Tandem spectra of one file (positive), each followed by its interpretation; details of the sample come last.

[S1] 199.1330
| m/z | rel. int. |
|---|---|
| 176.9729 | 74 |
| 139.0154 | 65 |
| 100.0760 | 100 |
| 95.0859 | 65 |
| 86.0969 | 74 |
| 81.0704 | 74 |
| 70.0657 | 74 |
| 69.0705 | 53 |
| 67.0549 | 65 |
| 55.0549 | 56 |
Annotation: By mass alone: 95.0859 C7H11+, 81.0704 C6H9+, 69.0705 C5H9+, 67.0549 C5H7+, 55.0549 C4H7+. It comes off at 0.5 min.

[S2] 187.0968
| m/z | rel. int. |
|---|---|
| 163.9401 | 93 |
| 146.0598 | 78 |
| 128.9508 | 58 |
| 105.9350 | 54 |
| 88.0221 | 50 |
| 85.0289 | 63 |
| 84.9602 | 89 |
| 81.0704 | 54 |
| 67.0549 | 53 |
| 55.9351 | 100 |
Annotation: By mass alone: 85.0289 C4H5O2+, 81.0704 C6H9+, 67.0549 C5H7+. It comes off at 1.9 min.

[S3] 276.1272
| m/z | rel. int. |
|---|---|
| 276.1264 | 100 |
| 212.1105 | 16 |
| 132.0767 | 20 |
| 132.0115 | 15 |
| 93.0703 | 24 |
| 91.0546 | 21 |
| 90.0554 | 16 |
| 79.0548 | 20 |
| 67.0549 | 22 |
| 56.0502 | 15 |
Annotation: Tentative composition C12H22NO4S+. A better scan would help confirm this. It comes off at 2.2 min.

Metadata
Organism: Mus musculus
Mass spectrometer: Q Exactive
Latitude and longitude as deposited: 35.19 N, 97.44 W
Treatment: vehicle
Extract: methanol-water (1:1)
Method: C8 column, positive mode, Q Exactive
Material: heart slices
Study: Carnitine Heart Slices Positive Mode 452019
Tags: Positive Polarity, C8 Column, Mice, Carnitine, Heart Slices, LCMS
